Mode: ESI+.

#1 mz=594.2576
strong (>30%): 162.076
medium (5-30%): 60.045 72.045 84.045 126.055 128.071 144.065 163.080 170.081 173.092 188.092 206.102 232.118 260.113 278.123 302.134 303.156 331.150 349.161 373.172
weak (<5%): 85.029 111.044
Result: By mass alone: 173.092 C7H13N2O3+, 144.065 C6H10NO3+, 126.055 C6H8NO2+, 84.045 C4H6NO+, 72.045 C3H6NO+, 60.045 C2H6NO+. Tentative formulas, best first: C24H40N3O14+ (score 0.11, explains 96%). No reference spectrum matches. It comes off at 13.8 min.

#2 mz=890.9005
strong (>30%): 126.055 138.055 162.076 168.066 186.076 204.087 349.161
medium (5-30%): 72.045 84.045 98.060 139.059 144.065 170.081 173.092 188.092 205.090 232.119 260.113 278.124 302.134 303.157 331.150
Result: By mass alone: 173.092 C7H13N2O3+, 144.065 C6H10NO3+, 138.055 C7H8NO2+, 126.055 C6H8NO2+, 98.060 C5H8NO+, 84.045 C4H6NO+, 72.045 C3H6NO+. Often a marker: 84.045 (glutamate or glutamine fragment); isomers are possible. No formula scored well. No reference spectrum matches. It comes off at 18.1 min.

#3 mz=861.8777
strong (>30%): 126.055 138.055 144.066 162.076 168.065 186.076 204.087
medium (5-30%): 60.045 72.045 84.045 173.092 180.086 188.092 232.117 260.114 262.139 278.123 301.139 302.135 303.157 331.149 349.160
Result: By mass alone: 173.092 C7H13N2O3+, 144.066 C6H10NO3+, 138.055 C7H8NO2+, 126.055 C6H8NO2+, 84.045 C4H6NO+, 72.045 C3H6NO+. Often a marker: 84.045 (glutamate or glutamine fragment); isomers are possible. No formula scored well. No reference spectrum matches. It comes off at 17.2 min.

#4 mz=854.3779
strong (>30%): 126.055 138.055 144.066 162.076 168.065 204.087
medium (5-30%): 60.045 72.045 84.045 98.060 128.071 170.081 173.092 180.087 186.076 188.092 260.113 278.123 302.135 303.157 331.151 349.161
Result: By mass alone: 173.092 C7H13N2O3+, 144.066 C6H10NO3+, 128.071 C6H10NO2+, 126.055 C6H8NO2+, 98.060 C5H8NO+, 84.045 C4H6NO+, 72.045 C3H6NO+, 60.045 C2H6NO+. Often a marker: 84.045 (glutamate or glutamine fragment); isomers are possible. No formula scored well. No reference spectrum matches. It comes off at 18.1 min.

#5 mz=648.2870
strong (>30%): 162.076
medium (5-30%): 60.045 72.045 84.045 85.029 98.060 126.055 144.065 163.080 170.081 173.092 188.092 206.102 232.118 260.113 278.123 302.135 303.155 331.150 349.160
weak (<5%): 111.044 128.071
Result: By mass alone: 173.092 C7H13N2O3+, 144.065 C6H10NO3+, 126.055 C6H8NO2+, 98.060 C5H8NO+, 85.029 C4H5O2+, 84.045 C4H6NO+, 72.045 C3H6NO+, 60.045 C2H6NO+. Often a marker: 84.045 (glutamate or glutamine fragment); isomers are possible. No formula scored well. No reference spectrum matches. It comes off at 15.6 min.

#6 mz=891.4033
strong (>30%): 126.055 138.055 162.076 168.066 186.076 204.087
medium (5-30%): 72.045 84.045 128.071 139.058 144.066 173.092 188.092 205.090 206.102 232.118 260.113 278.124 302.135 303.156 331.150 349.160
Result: By mass alone: 173.092 C7H13N2O3+, 144.066 C6H10NO3+, 128.071 C6H10NO2+, 126.055 C6H8NO2+, 84.045 C4H6NO+, 72.045 C3H6NO+. Often a marker: 84.045 (glutamate or glutamine fragment); isomers are possible. No formula scored well. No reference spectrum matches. It comes off at 18.1 min.

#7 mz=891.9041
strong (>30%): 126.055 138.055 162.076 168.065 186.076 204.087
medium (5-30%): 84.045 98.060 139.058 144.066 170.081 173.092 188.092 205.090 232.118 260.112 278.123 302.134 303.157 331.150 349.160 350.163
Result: By mass alone: 173.092 C7H13N2O3+, 170.081 C8H12NO3+, 144.066 C6H10NO3+, 126.055 C6H8NO2+, 98.060 C5H8NO+, 84.045 C4H6NO+. Often a marker: 84.045 (glutamate or glutamine fragment); isomers are possible. No formula scored well. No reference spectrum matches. It comes off at 18.1 min.

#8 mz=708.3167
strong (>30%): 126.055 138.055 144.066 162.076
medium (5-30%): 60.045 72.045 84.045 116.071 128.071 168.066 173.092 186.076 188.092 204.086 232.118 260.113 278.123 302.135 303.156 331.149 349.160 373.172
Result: By mass alone: 173.092 C7H13N2O3+, 144.066 C6H10NO3+, 128.071 C6H10NO2+, 126.055 C6H8NO2+, 116.071 C5H10NO2+, 84.045 C4H6NO+, 72.045 C3H6NO+, 60.045 C2H6NO+. Often a marker: 84.045 (glutamate or glutamine fragment); isomers are possible. No formula scored well. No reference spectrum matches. It comes off at 15.3 min.

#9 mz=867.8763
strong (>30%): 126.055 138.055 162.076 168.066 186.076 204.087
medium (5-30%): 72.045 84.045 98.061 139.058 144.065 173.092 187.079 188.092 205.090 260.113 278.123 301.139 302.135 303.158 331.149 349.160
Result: By mass alone: 173.092 C7H13N2O3+, 144.065 C6H10NO3+, 126.055 C6H8NO2+, 98.061 C5H8NO+, 84.045 C4H6NO+, 72.045 C3H6NO+. No formula scored well. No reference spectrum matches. It comes off at 18.5 min.

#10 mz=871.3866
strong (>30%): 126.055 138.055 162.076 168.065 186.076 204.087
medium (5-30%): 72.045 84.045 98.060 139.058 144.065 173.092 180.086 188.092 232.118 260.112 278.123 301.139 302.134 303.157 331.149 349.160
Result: By mass alone: 173.092 C7H13N2O3+, 144.065 C6H10NO3+, 126.055 C6H8NO2+, 98.060 C5H8NO+, 84.045 C4H6NO+, 72.045 C3H6NO+. Often a marker: 84.045 (glutamate or glutamine fragment); isomers are possible. No formula scored well. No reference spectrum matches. It comes off at 18.4 min.

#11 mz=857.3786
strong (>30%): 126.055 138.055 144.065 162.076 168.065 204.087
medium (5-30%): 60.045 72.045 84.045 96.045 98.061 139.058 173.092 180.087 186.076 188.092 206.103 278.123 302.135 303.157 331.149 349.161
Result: By mass alone: 173.092 C7H13N2O3+, 144.065 C6H10NO3+, 126.055 C6H8NO2+, 98.061 C5H8NO+, 96.045 C5H6NO+, 84.045 C4H6NO+, 72.045 C3H6NO+, 60.045 C2H6NO+. Often a marker: 84.045 (glutamate or glutamine fragment); isomers are possible. No formula scored well. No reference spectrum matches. It comes off at 18.7 min.

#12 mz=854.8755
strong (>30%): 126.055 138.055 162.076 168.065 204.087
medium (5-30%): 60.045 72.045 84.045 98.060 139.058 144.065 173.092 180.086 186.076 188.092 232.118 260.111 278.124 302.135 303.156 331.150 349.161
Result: By mass alone: 173.092 C7H13N2O3+, 144.065 C6H10NO3+, 126.055 C6H8NO2+, 98.060 C5H8NO+, 84.045 C4H6NO+, 72.045 C3H6NO+, 60.045 C2H6NO+. Often a marker: 84.045 (glutamate or glutamine fragment); isomers are possible. No formula scored well. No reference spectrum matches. It comes off at 17.8 min.

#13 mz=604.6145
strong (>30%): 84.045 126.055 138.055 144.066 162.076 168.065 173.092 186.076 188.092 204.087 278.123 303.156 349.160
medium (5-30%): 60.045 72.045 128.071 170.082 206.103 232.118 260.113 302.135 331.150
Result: By mass alone: 173.092 C7H13N2O3+, 170.082 C8H12NO3+, 144.066 C6H10NO3+, 126.055 C6H8NO2+, 84.045 C4H6NO+, 72.045 C3H6NO+, 60.045 C2H6NO+. Often a marker: 84.045 (glutamate or glutamine fragment); isomers are possible. No formula scored well. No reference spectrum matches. It comes off at 17.7 min.

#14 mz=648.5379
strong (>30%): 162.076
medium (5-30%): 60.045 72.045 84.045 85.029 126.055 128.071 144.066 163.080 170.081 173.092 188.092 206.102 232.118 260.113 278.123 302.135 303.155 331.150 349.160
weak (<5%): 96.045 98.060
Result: Tentative formulas, best first: C36H75NO6P+ (score 0.53, explains 83%). Assuming C36H75NO6P+: fragment formulas: 170.081 C8H12NO3+, 144.066 C6H10NO3+, 128.071 C6H10NO2+, 126.055 C6H8NO2+, 98.060 C5H8NO+, 96.045 C5H6NO+, 85.029 C4H5O2+, 84.045 C4H6NO+, 72.045 C3H6NO+, 60.045 C2H6NO+. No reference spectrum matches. It comes off at 15.6 min.

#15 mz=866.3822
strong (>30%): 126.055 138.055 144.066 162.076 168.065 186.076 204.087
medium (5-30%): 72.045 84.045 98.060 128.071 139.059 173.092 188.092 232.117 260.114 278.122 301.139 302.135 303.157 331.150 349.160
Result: By mass alone: 173.092 C7H13N2O3+, 144.066 C6H10NO3+, 128.071 C6H10NO2+, 126.055 C6H8NO2+, 98.060 C5H8NO+, 84.045 C4H6NO+, 72.045 C3H6NO+. Often a marker: 84.045 (glutamate or glutamine fragment); isomers are possible. No formula scored well. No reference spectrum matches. It comes off at 18.1 min.

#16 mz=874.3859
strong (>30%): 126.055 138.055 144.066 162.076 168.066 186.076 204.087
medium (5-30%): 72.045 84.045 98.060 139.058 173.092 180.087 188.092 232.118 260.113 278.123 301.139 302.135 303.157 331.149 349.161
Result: By mass alone: 173.092 C7H13N2O3+, 144.066 C6H10NO3+, 126.055 C6H8NO2+, 98.060 C5H8NO+, 84.045 C4H6NO+, 72.045 C3H6NO+. Often a marker: 84.045 (glutamate or glutamine fragment); isomers are possible. No formula scored well. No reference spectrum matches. It comes off at 18.8 min.

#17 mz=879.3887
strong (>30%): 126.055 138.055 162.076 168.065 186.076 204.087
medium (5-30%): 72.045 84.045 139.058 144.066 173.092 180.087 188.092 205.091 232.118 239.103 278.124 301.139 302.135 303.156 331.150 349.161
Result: By mass alone: 173.092 C7H13N2O3+, 144.066 C6H10NO3+, 126.055 C6H8NO2+, 84.045 C4H6NO+, 72.045 C3H6NO+. Often a marker: 84.045 (glutamate or glutamine fragment); isomers are possible. No formula scored well. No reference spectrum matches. It comes off at 17.6 min.

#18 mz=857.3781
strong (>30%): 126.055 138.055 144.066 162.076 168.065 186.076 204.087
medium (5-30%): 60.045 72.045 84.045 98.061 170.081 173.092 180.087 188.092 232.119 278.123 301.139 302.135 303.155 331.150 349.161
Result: By mass alone: 173.092 C7H13N2O3+, 144.066 C6H10NO3+, 138.055 C7H8NO2+, 126.055 C6H8NO2+, 98.061 C5H8NO+, 84.045 C4H6NO+, 72.045 C3H6NO+, 60.045 C2H6NO+. Often a marker: 84.045 (glutamate or glutamine fragment); isomers are possible. No formula scored well. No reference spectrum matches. It comes off at 18.0 min.

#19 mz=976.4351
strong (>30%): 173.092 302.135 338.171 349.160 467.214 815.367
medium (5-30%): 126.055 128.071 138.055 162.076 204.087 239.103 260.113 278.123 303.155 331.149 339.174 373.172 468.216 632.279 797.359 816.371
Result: By mass alone: 173.092 C7H13N2O3+, 138.055 C7H8NO2+, 126.055 C6H8NO2+. No formula scored well. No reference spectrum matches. It comes off at 18.7 min.

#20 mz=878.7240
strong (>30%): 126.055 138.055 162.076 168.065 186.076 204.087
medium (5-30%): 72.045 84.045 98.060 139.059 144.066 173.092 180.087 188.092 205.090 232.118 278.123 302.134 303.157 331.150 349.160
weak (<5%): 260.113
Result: By mass alone: 173.092 C7H13N2O3+, 144.066 C6H10NO3+, 126.055 C6H8NO2+, 98.060 C5H8NO+, 84.045 C4H6NO+, 72.045 C3H6NO+. Often a marker: 84.045 (glutamate or glutamine fragment); isomers are possible. No formula scored well. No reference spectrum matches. It comes off at 17.6 min.

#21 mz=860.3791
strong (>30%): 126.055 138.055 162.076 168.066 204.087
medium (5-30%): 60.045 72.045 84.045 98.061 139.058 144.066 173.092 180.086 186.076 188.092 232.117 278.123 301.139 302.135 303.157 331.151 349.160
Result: By mass alone: 173.092 C7H13N2O3+, 144.066 C6H10NO3+, 138.055 C7H8NO2+, 126.055 C6H8NO2+, 98.061 C5H8NO+, 84.045 C4H6NO+, 72.045 C3H6NO+, 60.045 C2H6NO+. Often a marker: 84.045 (glutamate or glutamine fragment); isomers are possible. No formula scored well. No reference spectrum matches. It comes off at 18.3 min.

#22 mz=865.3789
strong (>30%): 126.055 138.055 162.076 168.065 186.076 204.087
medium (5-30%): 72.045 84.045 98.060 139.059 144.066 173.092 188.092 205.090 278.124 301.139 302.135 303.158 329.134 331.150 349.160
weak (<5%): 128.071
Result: By mass alone: 173.092 C7H13N2O3+, 144.066 C6H10NO3+, 126.055 C6H8NO2+, 98.060 C5H8NO+, 84.045 C4H6NO+, 72.045 C3H6NO+. Often a marker: 84.045 (glutamate or glutamine fragment); isomers are possible. No formula scored well. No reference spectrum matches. It comes off at 18.7 min.

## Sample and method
Organism: Clostridium difficile
Acquired on: UHPLC dionex 3000- qExactive Focus
Preparation in this study: Peptidoglycan extracted from exponential cultures, digested with mutanolysin, reduced with sodium borohydride, analysed by UHPLC Dionex 3000 with Q Exactive Focus in 0.1% formic acid.
Sample: material: peptidoglycan muropeptides from vegetative cells; strain: 630Δerm; time: 6 h exponential growth; medium: sporulation medium
Study: 2020 LCMS CdifficilePGs deacetylation
Keywords: N-deacetylase, Lysozyme, peptidoglycan
Repository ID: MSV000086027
